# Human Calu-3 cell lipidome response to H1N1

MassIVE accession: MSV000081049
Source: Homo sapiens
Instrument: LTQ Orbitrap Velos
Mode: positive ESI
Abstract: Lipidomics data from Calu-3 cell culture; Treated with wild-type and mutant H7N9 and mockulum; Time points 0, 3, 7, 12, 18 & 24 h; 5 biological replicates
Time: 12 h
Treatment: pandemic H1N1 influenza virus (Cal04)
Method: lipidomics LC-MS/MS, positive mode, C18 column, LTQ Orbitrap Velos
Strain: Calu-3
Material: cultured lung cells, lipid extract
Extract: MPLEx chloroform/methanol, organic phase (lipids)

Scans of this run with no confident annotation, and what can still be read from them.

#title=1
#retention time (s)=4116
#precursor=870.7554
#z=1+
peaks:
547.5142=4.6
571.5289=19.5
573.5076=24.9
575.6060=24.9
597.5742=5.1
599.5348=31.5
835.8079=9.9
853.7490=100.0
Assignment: Tentative composition C55H100NO6+. Estimated probability 0.82.
Annotated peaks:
853.7490 = C55H99NO5+•
573.5076 = C34H69O6+
571.5289 = C35H71O5+

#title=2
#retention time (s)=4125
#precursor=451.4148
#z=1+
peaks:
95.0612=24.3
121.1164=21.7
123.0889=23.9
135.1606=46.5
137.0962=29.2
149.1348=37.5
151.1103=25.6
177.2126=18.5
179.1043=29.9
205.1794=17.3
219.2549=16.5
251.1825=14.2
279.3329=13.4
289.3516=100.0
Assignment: Fragments with one fitting formula: 137.0962 C9H13O+, 95.0612 C5H7N2+.

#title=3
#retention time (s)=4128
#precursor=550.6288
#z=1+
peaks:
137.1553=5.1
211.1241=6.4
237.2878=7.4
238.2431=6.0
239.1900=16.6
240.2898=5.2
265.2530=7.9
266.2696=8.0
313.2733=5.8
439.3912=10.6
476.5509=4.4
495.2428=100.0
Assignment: Tentative composition C38H80N+.

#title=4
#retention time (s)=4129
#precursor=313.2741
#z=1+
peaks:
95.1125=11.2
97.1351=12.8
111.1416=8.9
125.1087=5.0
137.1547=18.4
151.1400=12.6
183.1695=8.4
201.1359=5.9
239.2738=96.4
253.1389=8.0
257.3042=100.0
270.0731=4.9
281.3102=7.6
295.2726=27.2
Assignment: Composition C19H37O3+; not identified further. A better scan would help confirm this.

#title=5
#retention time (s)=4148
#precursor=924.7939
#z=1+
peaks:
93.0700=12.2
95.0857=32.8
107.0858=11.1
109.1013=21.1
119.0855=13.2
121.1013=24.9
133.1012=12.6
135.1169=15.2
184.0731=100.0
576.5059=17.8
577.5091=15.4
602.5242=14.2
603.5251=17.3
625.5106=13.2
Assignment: Fragments with one fitting formula: 135.1169 C10H15+, 133.1012 C10H13+, 121.1013 C9H13+, 119.0855 C9H11+, 109.1013 C8H13+, 107.0858 C8H11+, 95.0857 C7H11+, 93.0700 C7H9+.

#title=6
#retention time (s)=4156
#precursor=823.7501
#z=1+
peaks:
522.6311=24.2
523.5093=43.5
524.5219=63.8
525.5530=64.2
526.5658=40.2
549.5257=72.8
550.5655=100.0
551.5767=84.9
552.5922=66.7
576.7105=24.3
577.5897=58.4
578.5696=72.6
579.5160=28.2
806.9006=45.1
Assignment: Tentative composition C50H99N2O6+. This ion alone may not settle the call.

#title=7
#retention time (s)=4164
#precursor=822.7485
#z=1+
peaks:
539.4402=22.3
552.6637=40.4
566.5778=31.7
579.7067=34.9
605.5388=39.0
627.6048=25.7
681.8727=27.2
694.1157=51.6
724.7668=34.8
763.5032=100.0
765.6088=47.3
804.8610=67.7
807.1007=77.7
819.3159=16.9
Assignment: Tentative composition C51H98NO6+. The selected precursor is its M+2 isotope peak.

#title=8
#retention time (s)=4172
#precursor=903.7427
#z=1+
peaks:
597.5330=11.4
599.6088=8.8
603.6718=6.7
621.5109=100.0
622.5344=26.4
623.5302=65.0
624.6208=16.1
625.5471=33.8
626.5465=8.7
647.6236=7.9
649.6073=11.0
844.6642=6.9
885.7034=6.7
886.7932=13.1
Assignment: Tentative composition C57H100NaO6+.
Annotated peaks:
622.5344 = C42H70O3+•
621.5109 = C38H69O6+
599.6088 = C40H80NaO+

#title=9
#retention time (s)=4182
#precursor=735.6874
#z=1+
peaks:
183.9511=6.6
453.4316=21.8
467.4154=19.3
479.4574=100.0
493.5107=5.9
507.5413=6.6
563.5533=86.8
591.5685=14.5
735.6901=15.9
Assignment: Tentative composition C47H91O5+. This ion alone may not settle the call. Much of the strong signal is not assigned to this ion.

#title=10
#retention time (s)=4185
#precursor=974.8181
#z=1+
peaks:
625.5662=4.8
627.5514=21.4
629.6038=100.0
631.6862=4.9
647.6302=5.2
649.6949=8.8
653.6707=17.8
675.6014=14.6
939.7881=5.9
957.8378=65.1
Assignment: C63H108NO6+; most likely C63H104O6 as [M+NH4]+. No structure assigned. Class: Glycerolipids. Estimated probability 0.79.
Annotated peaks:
629.6038 = C46H77+
627.5514 = C45H71O+

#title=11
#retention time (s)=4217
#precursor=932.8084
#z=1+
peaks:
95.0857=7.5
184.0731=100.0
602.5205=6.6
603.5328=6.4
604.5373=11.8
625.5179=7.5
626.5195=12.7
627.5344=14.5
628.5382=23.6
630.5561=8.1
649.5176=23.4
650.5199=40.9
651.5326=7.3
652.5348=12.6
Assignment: Fragments with one fitting formula: 95.0857 C7H11+.

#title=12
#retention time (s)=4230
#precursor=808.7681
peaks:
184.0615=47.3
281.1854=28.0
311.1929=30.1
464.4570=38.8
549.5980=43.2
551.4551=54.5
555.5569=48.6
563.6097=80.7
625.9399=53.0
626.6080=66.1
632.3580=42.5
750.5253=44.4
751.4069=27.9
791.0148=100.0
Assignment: Tentative composition C51H100NO5+. The selected precursor is its M+2 isotope peak.

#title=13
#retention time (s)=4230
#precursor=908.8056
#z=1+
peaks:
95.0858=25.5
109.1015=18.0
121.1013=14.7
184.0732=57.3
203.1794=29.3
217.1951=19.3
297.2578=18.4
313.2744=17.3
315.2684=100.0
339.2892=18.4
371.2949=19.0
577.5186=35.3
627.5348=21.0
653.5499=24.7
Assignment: Fragments with one fitting formula: 121.1013 C9H13+, 109.1015 C8H13+, 95.0858 C7H11+.

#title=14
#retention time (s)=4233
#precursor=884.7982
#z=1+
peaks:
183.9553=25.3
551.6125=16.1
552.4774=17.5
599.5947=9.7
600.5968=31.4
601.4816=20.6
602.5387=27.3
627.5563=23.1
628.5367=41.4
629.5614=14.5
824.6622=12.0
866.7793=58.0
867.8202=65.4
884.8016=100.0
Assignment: Tentative composition C57H104NO5+. The selected precursor is its M+2 isotope peak.

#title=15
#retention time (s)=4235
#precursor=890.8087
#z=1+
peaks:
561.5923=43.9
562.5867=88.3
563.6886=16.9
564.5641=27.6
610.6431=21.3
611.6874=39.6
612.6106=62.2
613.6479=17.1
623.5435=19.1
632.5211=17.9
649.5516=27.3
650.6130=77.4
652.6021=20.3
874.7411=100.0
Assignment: Tentative composition C56H106NO6+. The selected precursor is its M+2 isotope peak.
